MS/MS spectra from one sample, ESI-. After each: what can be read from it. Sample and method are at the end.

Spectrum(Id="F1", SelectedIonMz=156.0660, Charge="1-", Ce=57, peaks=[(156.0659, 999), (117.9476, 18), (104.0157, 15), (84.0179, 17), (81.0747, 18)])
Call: Best ion formula, uncertain: C7H10NO3-. A better scan would help confirm this. Observed at 90 s.

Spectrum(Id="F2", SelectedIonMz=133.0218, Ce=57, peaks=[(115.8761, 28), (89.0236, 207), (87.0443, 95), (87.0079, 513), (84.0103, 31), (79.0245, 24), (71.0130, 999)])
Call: No annotation. The spectrum may be mixed. Observed at 90 s.

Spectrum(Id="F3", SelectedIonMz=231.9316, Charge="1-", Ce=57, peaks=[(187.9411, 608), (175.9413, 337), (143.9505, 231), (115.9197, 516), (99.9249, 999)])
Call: Reads as inorganic or metal-containing ion. Confidence 0.65. Observed at 91 s.

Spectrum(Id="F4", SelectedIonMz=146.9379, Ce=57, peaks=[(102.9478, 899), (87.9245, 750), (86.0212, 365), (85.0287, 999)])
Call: Reads as inorganic or metal-containing ion. Confidence 0.80. The spectrum may be mixed. Observed at 91 s.

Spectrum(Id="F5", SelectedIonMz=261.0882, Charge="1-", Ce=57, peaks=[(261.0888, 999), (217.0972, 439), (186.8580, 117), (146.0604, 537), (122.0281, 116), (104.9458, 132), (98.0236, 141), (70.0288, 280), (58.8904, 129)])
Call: Best ion formula, uncertain: C13H13N2O4-. Confidence 0.80. Observed at 91 s.
Assigned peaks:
  70.0288: C3H4NO-
  98.0236: C4H4NO2-
  146.0604: C9H8NO-
  217.0972: C12H13N2O2- loss of CO2
  261.0888: C13H13N2O4- (precursor)
Structure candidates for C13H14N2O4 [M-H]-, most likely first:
  28% O=C(O)CC1NC(=O)C(Cc2ccccc2)NC1=O
  72% none of these

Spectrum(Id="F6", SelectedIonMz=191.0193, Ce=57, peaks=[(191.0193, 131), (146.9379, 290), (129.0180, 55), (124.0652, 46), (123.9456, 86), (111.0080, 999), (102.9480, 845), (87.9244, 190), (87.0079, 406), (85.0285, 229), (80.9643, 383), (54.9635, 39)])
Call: [M-H]- of C6H8O7, probably Citric acid, O=C(O)CC(O)(CC(=O)O)C(=O)O. The spectrum may be mixed. Observed at 92 s.

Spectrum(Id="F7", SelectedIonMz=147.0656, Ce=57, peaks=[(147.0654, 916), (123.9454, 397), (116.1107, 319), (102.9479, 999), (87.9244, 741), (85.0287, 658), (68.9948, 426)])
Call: Ion formula C6H11O4-; adduct and structure open. A better scan would help confirm this. Some main peaks are unassigned, so the spectrum may be mixed. Observed at 93 s.

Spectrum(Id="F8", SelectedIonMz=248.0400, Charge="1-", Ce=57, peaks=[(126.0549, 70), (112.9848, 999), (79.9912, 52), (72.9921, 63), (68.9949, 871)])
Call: [M+CF3COO]- of C5H5N5; best candidate, uncertain: Adenine, Nc1nc[nH]c2ncnc1-2. This ion alone may not settle the call. Confidence 0.61. Observed at 94 s.
Assigned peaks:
  68.9949: CF3-
  112.9848: C2F3O2-

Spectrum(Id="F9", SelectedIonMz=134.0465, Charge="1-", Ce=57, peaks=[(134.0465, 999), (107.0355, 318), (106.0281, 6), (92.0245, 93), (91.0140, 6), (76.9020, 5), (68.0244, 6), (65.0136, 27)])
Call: [M-H]- of C5H5N5; best candidate, uncertain: Adenine, Nc1nc[nH]c2ncnc1-2. A better scan would help confirm this. Confidence 0.61. Observed at 95 s.
Assigned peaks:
  65.0136: C3HN2- loss of C2H3N3
  92.0245: C4H2N3- loss of CH2N2
  107.0355: C4H3N4- loss of HCN
  134.0465: C5H4N5- (precursor)
Structure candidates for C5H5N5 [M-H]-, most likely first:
  61% Adenine, Nc1nc[nH]c2ncnc1-2
  39% none of these

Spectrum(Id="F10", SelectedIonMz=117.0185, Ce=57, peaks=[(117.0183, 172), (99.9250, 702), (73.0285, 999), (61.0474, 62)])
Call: Ion C4H5O4-, likely [M-H]- of C4H6O4; structure open. Confidence 0.81. Observed at 96 s.
Assigned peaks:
  73.0285: C3H5O2- loss of CO2
  117.0183: C4H5O4- (precursor)
Structure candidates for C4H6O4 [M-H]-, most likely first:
  36% Succinic acid, O=C(O)CCC(=O)O
  5% 2-(2-hydroxyoxiran-2-yl)acetic acid, O=C(O)CC1(O)CO1
  5% Methylmalonic acid, CC(C(=O)O)C(=O)O
  54% none of these

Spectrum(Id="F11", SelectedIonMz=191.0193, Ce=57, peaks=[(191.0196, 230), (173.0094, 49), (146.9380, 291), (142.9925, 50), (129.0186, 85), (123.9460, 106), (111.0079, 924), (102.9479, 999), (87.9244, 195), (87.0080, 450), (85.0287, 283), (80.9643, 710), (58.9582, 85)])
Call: [M-H]- of C6H8O7, probably Citric acid, O=C(O)CC(O)(CC(=O)O)C(=O)O. Some main peaks are unassigned, so the spectrum may be mixed. The spectrum may be mixed. Observed at 97 s.

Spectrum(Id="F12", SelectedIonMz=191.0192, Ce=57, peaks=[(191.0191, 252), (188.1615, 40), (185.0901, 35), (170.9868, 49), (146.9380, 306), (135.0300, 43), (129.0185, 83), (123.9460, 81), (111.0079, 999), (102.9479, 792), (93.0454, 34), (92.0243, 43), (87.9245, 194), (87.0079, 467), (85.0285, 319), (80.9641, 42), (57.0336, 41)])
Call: [M-H]- of C6H8O7, probably Citric acid, O=C(O)CC(O)(CC(=O)O)C(=O)O. Confidence 0.87. Observed at 101 s.
Assigned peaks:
  57.0336: C3H5O-
  85.0285: C4H5O2-
  87.0079: C3H3O3-
  111.0079: C5H3O3- loss of CH4O4
  129.0185: C5H5O4- loss of CH2O3
  135.0300: C4H7O5- loss of C2O2
  191.0191: C6H7O7- (precursor)
Structure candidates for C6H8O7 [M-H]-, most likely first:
  87% Citric acid, O=C(O)CC(O)(CC(=O)O)C(=O)O
  13% none of these

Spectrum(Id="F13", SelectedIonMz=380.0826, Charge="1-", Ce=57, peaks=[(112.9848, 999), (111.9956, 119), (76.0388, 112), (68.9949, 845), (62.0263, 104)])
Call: [M+CF3COO]- of C10H13N5O4, probably Adenosine, Nc1ncnc2c1ncn2C1OC(CO)C(O)C1O. This ion alone may not settle the call. Confidence 0.73. Observed at 103 s.
Assigned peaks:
  68.9949: CF3-
  112.9848: C2F3O2-

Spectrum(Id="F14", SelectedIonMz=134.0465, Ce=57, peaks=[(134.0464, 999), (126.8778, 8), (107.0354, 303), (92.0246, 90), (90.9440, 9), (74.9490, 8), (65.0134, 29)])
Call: [M-H]- of C5H5N5; best candidate, uncertain: Adenine, Nc1nc[nH]c2ncnc1-2. A better scan would help confirm this. Confidence 0.61. Observed at 104 s.
Assigned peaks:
  65.0134: C3HN2- loss of C2H3N3
  92.0246: C4H2N3- loss of CH2N2
  107.0354: C4H3N4- loss of HCN
  134.0464: C5H4N5- (precursor)
Structure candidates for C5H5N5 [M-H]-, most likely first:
  61% Adenine, Nc1nc[nH]c2ncnc1-2
  39% none of these

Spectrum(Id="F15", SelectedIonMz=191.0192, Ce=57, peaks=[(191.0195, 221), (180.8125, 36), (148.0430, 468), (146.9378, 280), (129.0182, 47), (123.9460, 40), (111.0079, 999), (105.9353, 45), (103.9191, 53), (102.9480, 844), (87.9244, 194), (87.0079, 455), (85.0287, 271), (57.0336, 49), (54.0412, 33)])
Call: [M-H]- of C6H8O7, probably Citric acid, O=C(O)CC(O)(CC(=O)O)C(=O)O. Observed at 106 s.

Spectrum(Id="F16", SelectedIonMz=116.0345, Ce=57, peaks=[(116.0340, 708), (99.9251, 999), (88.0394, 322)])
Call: Ion formula C4H6NO3-; adduct and structure open. Observed at 106 s.

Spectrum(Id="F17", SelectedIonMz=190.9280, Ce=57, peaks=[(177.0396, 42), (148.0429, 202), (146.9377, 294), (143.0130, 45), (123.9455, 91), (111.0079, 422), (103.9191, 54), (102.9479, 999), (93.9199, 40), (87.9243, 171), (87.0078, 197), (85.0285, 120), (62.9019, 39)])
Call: Reads as inorganic or metal-containing ion. Confidence 0.80. The spectrum may be mixed. Observed at 107 s.

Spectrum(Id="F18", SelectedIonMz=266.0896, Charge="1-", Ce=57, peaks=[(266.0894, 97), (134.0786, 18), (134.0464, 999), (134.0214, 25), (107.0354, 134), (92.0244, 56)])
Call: [M-H]- of C10H13N5O4, probably Adenosine, Nc1ncnc2c1ncn2C1OC(CO)C(O)C1O. Confidence 0.78. Observed at 107 s.
Assigned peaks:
  92.0244: C4H2N3-
  134.0464: C5H4N5- deprotonated adenine
  266.0894: C10H12N5O4- (precursor)
Structure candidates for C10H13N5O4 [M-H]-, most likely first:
  78% Adenosine, Nc1ncnc2c1ncn2C1OC(CO)C(O)C1O
  22% none of these

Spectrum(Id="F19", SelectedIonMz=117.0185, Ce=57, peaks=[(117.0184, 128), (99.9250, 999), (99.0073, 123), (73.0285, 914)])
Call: [M-H]- of C4H6O4, probably Succinic acid, O=C(O)CCC(=O)O. Confidence 0.75. Observed at 107 s.
Assigned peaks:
  73.0285: C3H5O2- loss of CO2
  99.0073: C4H3O3- loss of H2O
  117.0184: C4H5O4- (precursor)
Structure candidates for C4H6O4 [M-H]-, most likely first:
  75% Succinic acid, O=C(O)CCC(=O)O
  25% none of these

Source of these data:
Instrument: Thermo Q Exactive HF hybrid Orbitrap
Study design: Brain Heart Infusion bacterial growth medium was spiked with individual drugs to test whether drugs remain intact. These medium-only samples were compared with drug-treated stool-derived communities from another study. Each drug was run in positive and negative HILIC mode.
Medium: Brain Heart Infusion
Dose: 20 µM
Material: bacterial growth medium
Run type: medium control
Sample: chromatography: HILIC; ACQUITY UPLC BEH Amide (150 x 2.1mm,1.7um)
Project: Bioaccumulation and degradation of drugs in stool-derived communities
